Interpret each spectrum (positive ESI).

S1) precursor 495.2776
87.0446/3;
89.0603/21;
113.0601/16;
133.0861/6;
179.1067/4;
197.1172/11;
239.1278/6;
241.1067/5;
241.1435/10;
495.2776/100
C21H44NaO11+; most likely C21H44O11 as [M+Na]+. No structure assigned. This ion alone may not settle the call. Estimated probability 0.87. Observed at 247 s.
Peak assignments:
- 495.2776 = precursor
- 113.0601 = C6H9O2+
- 89.0603 = C4H9O2+
- 87.0446 = C4H7O2+

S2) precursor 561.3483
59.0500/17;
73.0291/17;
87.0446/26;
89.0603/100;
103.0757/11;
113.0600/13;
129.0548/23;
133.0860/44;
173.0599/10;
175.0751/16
Ion formula probably C25H53O13+. Estimated probability 0.71. Observed at 248 s.
Structure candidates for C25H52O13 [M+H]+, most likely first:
- COCCOCCOCCOCCOCCOCCOCCOCCOCCOCCOCCOCCO 36%
- none of these 64%
Peak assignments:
- 175.0751 = C11H11O2+
- 129.0548 = C6H9O3+
- 113.0600 = C6H9O2+
- 103.0757 = C5H11O2+
- 89.0603 = C4H9O2+
- 87.0446 = C4H7O2+
- 73.0291 = C3H5O2+
- 59.0500 = C3H7O+

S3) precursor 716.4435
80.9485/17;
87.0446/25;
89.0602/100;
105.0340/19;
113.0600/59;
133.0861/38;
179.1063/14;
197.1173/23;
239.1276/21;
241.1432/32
Fragments with one fitting formula: 89.0602 C4H9O2+, 87.0446 C4H7O2+. Tentative formulas, best first: C33H66NO15+ (score 0.09, explains 92%). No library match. Observed at 250 s.

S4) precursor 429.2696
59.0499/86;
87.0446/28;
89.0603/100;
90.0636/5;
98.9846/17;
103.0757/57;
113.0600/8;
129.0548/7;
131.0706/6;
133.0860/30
Tentatively nonaethylene glycol monomethyl ether, COCCOCCOCCOCCOCCOCCOCCOCCOCCO (C19H40O10, [M+H]+). Class: Organooxygen compounds. Estimated probability 0.52. Observed at 252 s.
Structure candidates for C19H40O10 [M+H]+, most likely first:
- nonaethylene glycol monomethyl ether, COCCOCCOCCOCCOCCOCCOCCOCCOCCO 52%
- none of these 48%
Peak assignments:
- 131.0706 = C6H11O3+
- 129.0548 = C6H9O3+
- 113.0600 = C6H9O2+
- 103.0757 = C5H11O2+
- 89.0603 = C4H9O2+
- 87.0446 = C4H7O2+
- 59.0499 = C3H7O+

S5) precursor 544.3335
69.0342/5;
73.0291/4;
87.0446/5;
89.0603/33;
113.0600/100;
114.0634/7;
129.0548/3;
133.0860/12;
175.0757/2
[M+NH4]+ of C24H46O12; a weak lead is C=C(C)C(=O)OCCOCCOCCOCCOCCOCCOCCOCCOCCOCCO or something close to it. Estimated probability 0.50. Observed at 254 s.
Structure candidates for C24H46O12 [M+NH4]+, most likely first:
- C=C(C)C(=O)OCCOCCOCCOCCOCCOCCOCCOCCOCCOCCO 41%
- C#COCCOCCOCCOCCOCCOCCOCCOCCOCCOCCOCCO 7%
- none of these 52%
Peak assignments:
- 113.0600 = C6H9O2+
- 89.0603 = C4H9O2+
- 87.0446 = C4H7O2+
- 69.0342 = C4H5O+

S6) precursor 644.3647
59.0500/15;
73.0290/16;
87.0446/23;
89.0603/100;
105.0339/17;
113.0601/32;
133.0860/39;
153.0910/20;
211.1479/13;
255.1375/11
Ion formula probably C28H50N7O10+. The call may need more than this one scan. Estimated probability 0.53. Observed at 254 s.
Peak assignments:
- 211.1479 = C16H19+
- 153.0910 = C9H13O2+
- 113.0601 = C6H9O2+
- 105.0339 = C7H5O+
- 89.0603 = C4H9O2+
- 87.0446 = C4H7O2+
- 73.0290 = C3H5O2+
- 59.0500 = C3H7O+

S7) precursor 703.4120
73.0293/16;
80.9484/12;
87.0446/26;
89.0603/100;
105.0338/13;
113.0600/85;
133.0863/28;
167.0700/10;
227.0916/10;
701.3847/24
Ion formula probably C32H63O16+. Estimated probability 0.61. Observed at 255 s.
Structure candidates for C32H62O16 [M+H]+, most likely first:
- C=C(C)C(=O)OCCOCCOCCOCCOCCOCCOCCOCCOCCOCCOCCOCCOCCOCCO 31%
- none of these 69%
Peak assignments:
- 227.0916 = C11H15O5+
- 167.0700 = C9H11O3+
- 113.0600 = C6H9O2+
- 105.0338 = C7H5O+
- 89.0603 = C4H9O2+
- 87.0446 = C4H7O2+
- 73.0293 = C3H5O2+

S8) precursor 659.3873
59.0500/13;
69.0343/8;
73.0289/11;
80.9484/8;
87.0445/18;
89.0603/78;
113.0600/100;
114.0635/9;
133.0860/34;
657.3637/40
Ion formula probably C30H59O15+. This ion alone may not settle the call. Estimated probability 0.68. Observed at 255 s.
Peak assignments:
- 113.0600 = C6H9O2+
- 89.0603 = C4H9O2+
- 87.0445 = C4H7O2+
- 73.0289 = C3H5O2+
- 69.0343 = C4H5O+
- 59.0500 = C3H7O+

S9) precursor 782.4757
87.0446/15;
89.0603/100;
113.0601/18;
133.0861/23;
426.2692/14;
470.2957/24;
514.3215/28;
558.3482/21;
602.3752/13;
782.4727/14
Fragments with one fitting formula: 89.0603 C4H9O2+, 87.0446 C4H7O2+. Formula: undetermined. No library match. Observed at 255 s.

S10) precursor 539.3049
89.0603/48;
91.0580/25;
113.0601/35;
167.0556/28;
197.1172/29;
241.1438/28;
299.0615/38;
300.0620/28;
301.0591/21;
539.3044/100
Tentatively COCCOCCOCCOCCOCCOCCOCCOCCOCCOCCOCCO (C23H48O12, [M+Na]+). This ion alone may not settle the call. Estimated probability 0.67. Observed at 257 s.
Peak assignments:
- 539.3044 = precursor
- 167.0556 = C5H11O6+
- 113.0601 = C6H9O2+
- 89.0603 = C4H9O2+

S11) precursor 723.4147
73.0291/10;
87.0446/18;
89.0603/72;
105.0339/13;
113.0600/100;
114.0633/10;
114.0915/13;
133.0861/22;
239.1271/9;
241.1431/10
Fragments with one fitting formula: 89.0603 C4H9O2+, 87.0446 C4H7O2+, 73.0291 C3H5O2+. Formula: undetermined. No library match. Observed at 258 s.

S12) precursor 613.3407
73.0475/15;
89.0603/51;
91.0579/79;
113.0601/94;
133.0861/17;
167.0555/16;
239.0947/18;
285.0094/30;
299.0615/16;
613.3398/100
Likely HO-PEG13-OH, OCCOCCOCCOCCOCCOCCOCCOCCOCCOCCOCCOCCOCCO (C26H54O14, [M+Na]+). This ion alone may not settle the call. Estimated probability 0.88. Observed at 259 s.
Peak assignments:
- 613.3398 = precursor
- 239.0947 = C12H15O5+
- 167.0555 = C5H11O6+
- 113.0601 = C6H9O2+
- 89.0603 = C4H9O2+

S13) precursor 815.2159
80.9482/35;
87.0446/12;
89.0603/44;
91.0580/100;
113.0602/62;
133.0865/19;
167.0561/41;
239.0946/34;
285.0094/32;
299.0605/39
Fragments with one fitting formula: 89.0603 C4H9O2+, 87.0446 C4H7O2+. Formula: undetermined. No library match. Observed at 261 s.

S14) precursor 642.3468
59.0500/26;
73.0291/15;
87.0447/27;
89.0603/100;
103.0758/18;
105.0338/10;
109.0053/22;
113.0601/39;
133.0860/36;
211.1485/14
Fragments with one fitting formula: 89.0603 C4H9O2+, 87.0447 C4H7O2+, 73.0291 C3H5O2+, 59.0500 C3H7O+. Formula: undetermined. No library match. Observed at 264 s.

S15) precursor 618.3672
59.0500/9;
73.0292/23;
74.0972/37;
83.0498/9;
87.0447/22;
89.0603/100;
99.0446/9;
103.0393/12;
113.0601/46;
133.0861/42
Fragments with one fitting formula: 103.0393 C4H7O3+, 89.0603 C4H9O2+, 87.0447 C4H7O2+, 74.0972 C4H12N+, 73.0292 C3H5O2+, 59.0500 C3H7O+. Tentative formulas, best first: C27H56NO14+ (score 0.23, explains 97%). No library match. Observed at 264 s.

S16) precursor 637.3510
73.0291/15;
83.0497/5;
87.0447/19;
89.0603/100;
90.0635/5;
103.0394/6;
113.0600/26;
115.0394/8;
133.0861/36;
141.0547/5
Fragments with one fitting formula: 103.0394 C4H7O3+, 89.0603 C4H9O2+, 87.0447 C4H7O2+, 73.0291 C3H5O2+. Formula: undetermined. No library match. Observed at 265 s.

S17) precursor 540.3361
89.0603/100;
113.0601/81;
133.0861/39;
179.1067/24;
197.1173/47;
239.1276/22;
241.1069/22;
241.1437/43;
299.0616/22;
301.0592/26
Ion formula probably C25H50NO11+. Estimated probability 0.65. Observed at 266 s.
Peak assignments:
- 241.1437 = C13H21O4+
- 241.1069 = C12H17O5+
- 239.1276 = C13H19O4+
- 197.1173 = C11H17O3+
- 179.1067 = C11H15O2+
- 113.0601 = C6H9O2+
- 89.0603 = C4H9O2+

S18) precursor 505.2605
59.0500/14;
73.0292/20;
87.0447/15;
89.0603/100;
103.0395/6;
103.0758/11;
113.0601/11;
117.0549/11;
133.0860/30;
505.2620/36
Fragments with one fitting formula: 117.0549 C5H9O3+, 89.0603 C4H9O2+, 87.0447 C4H7O2+, 73.0292 C3H5O2+, 59.0500 C3H7O+. Tentative formulas, best first: C28H41O6S+ (score 0.11, explains 94%); C22H42NaO11+ (score 0.09, explains 91%). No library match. Observed at 266 s.

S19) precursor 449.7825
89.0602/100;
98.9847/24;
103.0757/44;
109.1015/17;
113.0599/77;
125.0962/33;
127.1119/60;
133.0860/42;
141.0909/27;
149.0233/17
Fragments with one fitting formula: 89.0602 C4H9O2+. Formula: undetermined. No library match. Observed at 266 s.

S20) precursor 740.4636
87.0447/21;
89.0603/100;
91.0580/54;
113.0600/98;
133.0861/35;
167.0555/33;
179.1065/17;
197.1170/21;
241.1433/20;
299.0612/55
Fragments with one fitting formula: 89.0603 C4H9O2+, 87.0447 C4H7O2+. Formula: undetermined. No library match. Observed at 267 s.

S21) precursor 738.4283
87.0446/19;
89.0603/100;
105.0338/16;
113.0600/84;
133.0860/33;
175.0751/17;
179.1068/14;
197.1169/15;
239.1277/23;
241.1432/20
Fragments with one fitting formula: 89.0603 C4H9O2+, 87.0446 C4H7O2+. Tentative formulas, best first: C35H64NO15+ (score 0.23, explains 100%). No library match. Observed at 268 s.

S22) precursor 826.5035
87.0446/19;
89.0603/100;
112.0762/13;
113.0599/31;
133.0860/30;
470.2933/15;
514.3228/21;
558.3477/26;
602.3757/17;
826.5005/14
Fragments with one fitting formula: 89.0603 C4H9O2+, 87.0446 C4H7O2+. Formula: undetermined. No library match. Observed at 269 s.

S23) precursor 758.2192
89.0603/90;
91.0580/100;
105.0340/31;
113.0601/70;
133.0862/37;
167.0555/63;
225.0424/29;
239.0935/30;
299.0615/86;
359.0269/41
Fragments with one fitting formula: 89.0603 C4H9O2+. Formula: undetermined. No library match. Observed at 271 s.

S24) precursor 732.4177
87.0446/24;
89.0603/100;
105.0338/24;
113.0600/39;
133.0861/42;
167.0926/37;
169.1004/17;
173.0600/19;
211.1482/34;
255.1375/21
Fragments with one fitting formula: 89.0603 C4H9O2+, 87.0446 C4H7O2+. Tentative formulas, best first: C36H62NO14+ (score 0.13, explains 98%). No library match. Observed at 271 s.

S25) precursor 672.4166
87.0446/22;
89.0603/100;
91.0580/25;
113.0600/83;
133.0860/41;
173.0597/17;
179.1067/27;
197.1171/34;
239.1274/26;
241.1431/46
Ion formula probably C31H62NO14+. Estimated probability 0.61. Observed at 272 s.
Peak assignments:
- 241.1431 = C13H21O4+
- 239.1274 = C13H19O4+
- 197.1171 = C11H17O3+
- 179.1067 = C11H15O2+
- 113.0600 = C6H9O2+
- 89.0603 = C4H9O2+
- 87.0446 = C4H7O2+

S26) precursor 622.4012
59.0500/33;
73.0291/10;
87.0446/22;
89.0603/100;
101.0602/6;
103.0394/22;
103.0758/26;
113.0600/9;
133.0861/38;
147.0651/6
Tentatively COCCOCCOCCOCCOCCOCCOCCOCCOCCOCCOCCOCCOCCO (C27H56O14, [M+NH4]+). Estimated probability 0.62. Observed at 273 s.
Structure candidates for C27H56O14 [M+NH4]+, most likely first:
- COCCOCCOCCOCCOCCOCCOCCOCCOCCOCCOCCOCCOCCO 62%
- none of these 38%
Peak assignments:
- 147.0651 = C6H11O4+
- 113.0600 = C6H9O2+
- 103.0758 = C5H11O2+
- 103.0394 = C4H7O3+
- 101.0602 = C5H9O2+
- 89.0603 = C4H9O2+
- 87.0446 = C4H7O2+
- 73.0291 = C3H5O2+
- 59.0500 = C3H7O+

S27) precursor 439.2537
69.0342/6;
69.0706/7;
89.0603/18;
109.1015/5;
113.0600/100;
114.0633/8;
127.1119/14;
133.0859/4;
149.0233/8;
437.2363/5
[M+H]+ of C20H38O10; a weak lead is C=C(C)C(=O)OCCOCCOCCOCCOCCOCCOCCOCCO or something close to it. Estimated probability 0.50. Observed at 273 s.
Structure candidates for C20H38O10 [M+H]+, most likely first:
- C=C(C)C(=O)OCCOCCOCCOCCOCCOCCOCCOCCO 37%
- none of these 63%
Peak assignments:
- 127.1119 = C8H15O+
- 113.0600 = C6H9O2+
- 109.1015 = C8H13+
- 89.0603 = C4H9O2+
- 69.0706 = C5H9+
- 69.0342 = C4H5O+

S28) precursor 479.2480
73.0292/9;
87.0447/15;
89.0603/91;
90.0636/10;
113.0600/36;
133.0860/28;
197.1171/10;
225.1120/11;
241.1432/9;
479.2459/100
Fragments with one fitting formula: 89.0603 C4H9O2+, 87.0447 C4H7O2+, 73.0292 C3H5O2+. Tentative formulas, best first: C22H39O11+ (score 0.40, explains 88%). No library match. Observed at 275 s.

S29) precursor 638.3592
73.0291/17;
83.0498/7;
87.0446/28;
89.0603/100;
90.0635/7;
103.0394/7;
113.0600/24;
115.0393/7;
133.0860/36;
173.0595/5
Fragments with one fitting formula: 103.0394 C4H7O3+, 89.0603 C4H9O2+, 87.0446 C4H7O2+, 73.0291 C3H5O2+. Formula: undetermined. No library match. Observed at 275 s.

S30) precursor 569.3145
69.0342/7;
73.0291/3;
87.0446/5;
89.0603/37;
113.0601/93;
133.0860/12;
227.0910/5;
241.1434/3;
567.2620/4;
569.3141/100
Likely dodecaethylene glycol, OCCOCCOCCOCCOCCOCCOCCOCCOCCOCCOCCOCCO (C24H50O13, [M+Na]+). This ion alone may not settle the call. Estimated probability 0.75. Observed at 275 s.
Peak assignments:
- 569.3141 = precursor
- 113.0601 = C6H9O2+
- 89.0603 = C4H9O2+
- 87.0446 = C4H7O2+
- 69.0342 = C4H5O+

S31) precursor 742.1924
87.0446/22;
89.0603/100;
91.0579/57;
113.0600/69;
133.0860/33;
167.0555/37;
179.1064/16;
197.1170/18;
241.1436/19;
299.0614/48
Fragments with one fitting formula: 89.0603 C4H9O2+, 87.0446 C4H7O2+. Formula: undetermined. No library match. Observed at 276 s.

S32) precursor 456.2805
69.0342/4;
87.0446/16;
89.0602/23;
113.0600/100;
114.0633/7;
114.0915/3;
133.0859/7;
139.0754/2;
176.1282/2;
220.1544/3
[M+NH4]+ of C20H38O10; a weak lead is C=C(C)C(=O)OCCOCCOCCOCCOCCOCCOCCOCCO or something close to it. Estimated probability 0.51. Observed at 277 s.
Structure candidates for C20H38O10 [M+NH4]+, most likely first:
- C=C(C)C(=O)OCCOCCOCCOCCOCCOCCOCCOCCO 38%
- C#COCCOCCOCCOCCOCCOCCOCCOCCOCCO 4%
- none of these 58%
Peak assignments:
- 113.0600 = C6H9O2+
- 89.0602 = C4H9O2+
- 87.0446 = C4H7O2+

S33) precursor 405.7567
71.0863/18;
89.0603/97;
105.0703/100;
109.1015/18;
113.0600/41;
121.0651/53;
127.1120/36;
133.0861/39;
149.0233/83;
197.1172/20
Fragments with one fitting formula: 89.0603 C4H9O2+, 71.0863 C5H11+. Formula: undetermined. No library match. Observed at 278 s.

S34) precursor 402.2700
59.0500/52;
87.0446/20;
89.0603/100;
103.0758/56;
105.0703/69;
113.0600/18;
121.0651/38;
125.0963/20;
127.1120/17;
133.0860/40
Tentatively COCCOCCOCCOCCOCCOCCOCCOCCO (C17H36O9, [M+NH4]+). Estimated probability 0.54. Observed at 278 s.
Structure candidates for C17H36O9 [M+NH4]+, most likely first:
- COCCOCCOCCOCCOCCOCCOCCOCCO 54%
- none of these 46%
Peak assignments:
- 127.1120 = C8H15O+
- 125.0963 = C8H13O+
- 121.0651 = C8H9O+
- 113.0600 = C6H9O2+
- 105.0703 = C8H9+
- 103.0758 = C5H11O2+
- 89.0603 = C4H9O2+
- 87.0446 = C4H7O2+
- 59.0500 = C3H7O+

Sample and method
Organism or sample type: Theonella swinhoei
MS platform: Q Exactive
Strain: yellow chemotype
Title: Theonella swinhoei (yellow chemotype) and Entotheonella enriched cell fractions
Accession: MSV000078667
